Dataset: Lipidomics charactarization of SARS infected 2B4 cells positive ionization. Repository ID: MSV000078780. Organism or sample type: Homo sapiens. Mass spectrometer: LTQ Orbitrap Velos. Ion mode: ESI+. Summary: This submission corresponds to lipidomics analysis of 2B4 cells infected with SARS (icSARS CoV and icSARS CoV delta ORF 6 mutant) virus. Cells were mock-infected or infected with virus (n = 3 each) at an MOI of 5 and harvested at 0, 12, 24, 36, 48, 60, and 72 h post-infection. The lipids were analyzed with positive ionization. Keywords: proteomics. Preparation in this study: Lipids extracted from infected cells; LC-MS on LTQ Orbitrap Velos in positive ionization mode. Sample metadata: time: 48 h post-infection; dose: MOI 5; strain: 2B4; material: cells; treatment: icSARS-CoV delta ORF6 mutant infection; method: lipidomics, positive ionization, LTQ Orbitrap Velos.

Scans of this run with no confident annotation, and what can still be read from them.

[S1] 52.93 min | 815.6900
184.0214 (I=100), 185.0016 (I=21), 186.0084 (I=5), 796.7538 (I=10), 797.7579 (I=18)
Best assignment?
Best ion formula, uncertain: C47H94N2O6P+. The selected precursor is its M+2 isotope peak.

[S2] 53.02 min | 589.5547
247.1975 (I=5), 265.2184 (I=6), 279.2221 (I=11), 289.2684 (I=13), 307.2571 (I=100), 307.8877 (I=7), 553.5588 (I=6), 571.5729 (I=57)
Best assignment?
Composition C39H73O3+; not identified further. A better scan would help confirm this. Some main peaks are unassigned, so the spectrum may be mixed.

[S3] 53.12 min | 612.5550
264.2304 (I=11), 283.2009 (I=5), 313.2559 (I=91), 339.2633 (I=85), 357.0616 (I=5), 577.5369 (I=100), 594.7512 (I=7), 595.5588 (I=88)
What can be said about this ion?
Best ion formula, uncertain: C37H74NO5+. A better scan would help confirm this. Some main peaks are unassigned, so the spectrum may be mixed.

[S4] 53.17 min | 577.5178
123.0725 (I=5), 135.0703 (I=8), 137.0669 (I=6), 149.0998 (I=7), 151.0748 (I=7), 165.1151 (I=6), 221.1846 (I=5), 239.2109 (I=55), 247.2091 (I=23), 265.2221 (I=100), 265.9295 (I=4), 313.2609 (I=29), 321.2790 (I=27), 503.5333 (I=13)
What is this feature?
Best ion formula, uncertain: C37H69O4+. Some main peaks are unassigned, so the spectrum may be mixed.

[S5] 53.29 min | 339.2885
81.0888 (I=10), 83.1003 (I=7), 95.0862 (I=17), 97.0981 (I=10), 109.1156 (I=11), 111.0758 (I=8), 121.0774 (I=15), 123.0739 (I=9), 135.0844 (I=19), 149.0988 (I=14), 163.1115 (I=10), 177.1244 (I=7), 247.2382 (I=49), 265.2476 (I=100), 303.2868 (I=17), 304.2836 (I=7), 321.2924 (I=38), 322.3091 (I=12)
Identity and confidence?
Ion C21H39O3+, likely [M+H]+ of C21H38O3; structure open. Some main peaks are unassigned, so the spectrum may be mixed.

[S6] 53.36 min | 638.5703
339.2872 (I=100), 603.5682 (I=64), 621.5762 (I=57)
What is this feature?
Composition C39H76NO5+; not identified further. A better scan would help confirm this. Some main peaks are unassigned, so the spectrum may be mixed.

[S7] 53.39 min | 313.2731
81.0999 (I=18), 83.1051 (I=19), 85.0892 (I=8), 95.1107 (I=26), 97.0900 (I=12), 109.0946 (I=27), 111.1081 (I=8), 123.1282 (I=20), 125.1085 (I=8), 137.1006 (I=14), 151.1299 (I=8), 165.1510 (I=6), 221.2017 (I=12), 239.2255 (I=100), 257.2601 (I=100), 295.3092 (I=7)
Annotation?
Composition C19H37O3+; not identified further. A better scan would help confirm this. Some main peaks are unassigned, so the spectrum may be mixed.

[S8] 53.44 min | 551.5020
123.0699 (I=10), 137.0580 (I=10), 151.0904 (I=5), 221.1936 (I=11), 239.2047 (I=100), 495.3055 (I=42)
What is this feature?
Composition C35H67O4+; not identified further. A better scan would help confirm this.

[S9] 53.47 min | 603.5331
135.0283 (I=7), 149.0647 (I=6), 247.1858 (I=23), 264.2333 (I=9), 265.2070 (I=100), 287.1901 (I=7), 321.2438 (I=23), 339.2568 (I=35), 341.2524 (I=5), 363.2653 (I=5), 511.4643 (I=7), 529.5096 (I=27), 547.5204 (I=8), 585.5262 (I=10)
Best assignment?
Best ion formula, uncertain: C39H71O4+. A better scan would help confirm this. Some main peaks are unassigned, so the spectrum may be mixed.

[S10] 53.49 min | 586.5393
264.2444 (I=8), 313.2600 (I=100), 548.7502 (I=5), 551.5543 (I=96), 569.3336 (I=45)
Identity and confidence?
Best ion formula, uncertain: C35H72NO5+.

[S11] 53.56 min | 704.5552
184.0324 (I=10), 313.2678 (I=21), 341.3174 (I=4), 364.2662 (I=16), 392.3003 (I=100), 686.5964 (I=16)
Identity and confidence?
Composition C39H79NO7P+; not identified further. A better scan would help confirm this.

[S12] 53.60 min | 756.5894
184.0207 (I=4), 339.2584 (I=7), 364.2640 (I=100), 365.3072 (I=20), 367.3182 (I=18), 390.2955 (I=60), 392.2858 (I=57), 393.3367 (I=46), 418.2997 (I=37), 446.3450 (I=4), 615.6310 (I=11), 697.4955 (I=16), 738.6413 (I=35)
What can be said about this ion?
Composition C43H83NO7P+; not identified further.

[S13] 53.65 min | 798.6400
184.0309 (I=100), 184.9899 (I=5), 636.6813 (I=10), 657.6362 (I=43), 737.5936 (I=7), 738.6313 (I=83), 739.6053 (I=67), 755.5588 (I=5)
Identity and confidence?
Best ion formula, uncertain: C46H89NO7P+.

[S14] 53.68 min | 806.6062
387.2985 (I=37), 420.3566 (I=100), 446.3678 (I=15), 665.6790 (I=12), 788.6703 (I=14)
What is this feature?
Composition C47H85NO7P+; not identified further. A better scan would help confirm this.

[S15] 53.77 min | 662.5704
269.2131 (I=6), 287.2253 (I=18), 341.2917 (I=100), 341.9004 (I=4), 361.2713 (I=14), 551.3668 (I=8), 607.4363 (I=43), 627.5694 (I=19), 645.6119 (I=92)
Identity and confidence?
Best ion formula, uncertain: C41H76NO5+. Some main peaks are unassigned, so the spectrum may be mixed.

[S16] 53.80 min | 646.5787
95.0856 (I=30) [C7H11+], 133.1011 (I=22) [C10H13+], 185.1322 (I=21) [C14H17+], 189.1633 (I=32) [C14H21+], 190.1670 (I=21), 203.1792 (I=52) [C15H23+], 204.1826 (I=29), 252.2693 (I=30) [C17H34N+], 259.2424 (I=23) [C19H31+], 262.2511 (I=22), 264.2682 (I=100) [C18H34N+], 269.2261 (I=50) [C20H29+], 270.2292 (I=49), 287.2368 (I=92) [C20H31O+], 288.2401 (I=80), 341.3049 (I=65) [C21H41O3+], 342.3087 (I=64), 628.6006 (I=45)
What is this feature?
Best ion formula, uncertain: C41H76NO4+. Confidence 0.71.

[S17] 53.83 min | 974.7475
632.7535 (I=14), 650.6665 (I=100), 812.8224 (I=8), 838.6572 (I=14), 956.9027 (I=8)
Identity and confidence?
Best ion formula, uncertain: C54H104NO13+. A better scan would help confirm this.

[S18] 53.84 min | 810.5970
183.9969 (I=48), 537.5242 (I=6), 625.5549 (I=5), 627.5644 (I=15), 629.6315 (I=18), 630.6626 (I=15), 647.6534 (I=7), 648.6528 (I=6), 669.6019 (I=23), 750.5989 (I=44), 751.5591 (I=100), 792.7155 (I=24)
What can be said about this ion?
Best ion formula, uncertain: C46H85NO8P+. A better scan would help confirm this.

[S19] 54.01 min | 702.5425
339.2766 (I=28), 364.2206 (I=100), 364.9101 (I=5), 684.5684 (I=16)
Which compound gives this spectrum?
Composition C39H77NO7P+; not identified further. A better scan would help confirm this.

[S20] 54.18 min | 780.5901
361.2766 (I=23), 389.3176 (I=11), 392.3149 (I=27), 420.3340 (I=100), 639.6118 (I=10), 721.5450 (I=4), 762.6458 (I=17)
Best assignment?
Composition C45H83NO7P+; not identified further. A better scan would help confirm this.

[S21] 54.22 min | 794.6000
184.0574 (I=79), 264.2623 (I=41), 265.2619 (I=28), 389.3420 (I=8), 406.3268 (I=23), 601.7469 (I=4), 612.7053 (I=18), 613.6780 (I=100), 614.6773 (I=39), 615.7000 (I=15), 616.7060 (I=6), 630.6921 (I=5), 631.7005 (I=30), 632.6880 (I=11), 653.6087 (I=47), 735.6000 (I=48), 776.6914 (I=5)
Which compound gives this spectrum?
Composition C46H85NO7P+; not identified further. A better scan would help confirm this. Some main peaks are unassigned, so the spectrum may be mixed.

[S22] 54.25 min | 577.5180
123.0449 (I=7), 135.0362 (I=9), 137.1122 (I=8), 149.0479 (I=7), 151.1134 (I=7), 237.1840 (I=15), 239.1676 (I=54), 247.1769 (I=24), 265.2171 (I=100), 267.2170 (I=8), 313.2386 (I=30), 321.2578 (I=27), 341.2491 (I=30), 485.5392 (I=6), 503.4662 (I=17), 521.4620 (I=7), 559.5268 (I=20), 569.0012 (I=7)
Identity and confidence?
Best ion formula, uncertain: C37H69O4+.

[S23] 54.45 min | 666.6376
95.0856 (I=8) [C7H11+], 97.1012 (I=4) [C7H13+], 109.1012 (I=6) [C8H13+], 254.2842 (I=6) [C17H36N+], 266.2843 (I=41) [C18H36N+], 283.2630 (I=7) [C18H35O2+], 284.2948 (I=55) [C18H38NO+], 309.2790 (I=7) [C20H37O2+], 630.6181 (I=14) [C42H80NO2+ (loss of 2 H2O)], 648.6286 (I=100) [C42H82NO3+ (loss of H2O)]
What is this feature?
Tentatively the lipid Cer 42:1;O3 (C42H83NO4, [M+H]+). Confidence 0.61.

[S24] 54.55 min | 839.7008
184.0201 (I=16), 654.6251 (I=9), 655.6488 (I=5), 656.6578 (I=4), 778.6946 (I=6), 779.6707 (I=100) [C48H92O5P+ (loss of CH4N2O)], 780.6559 (I=54)
What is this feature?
Probably SM 44:3;O2, C49H95N2O6P, as [M+H]+. A better scan would help confirm this. Confidence 0.79.

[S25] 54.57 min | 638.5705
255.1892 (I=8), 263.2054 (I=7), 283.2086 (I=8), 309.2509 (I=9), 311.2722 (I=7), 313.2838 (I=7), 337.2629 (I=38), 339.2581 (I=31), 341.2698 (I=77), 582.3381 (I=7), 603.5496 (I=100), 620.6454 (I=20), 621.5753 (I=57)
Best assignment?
Best ion formula, uncertain: C39H76NO5+. Some main peaks are unassigned, so the spectrum may be mixed.
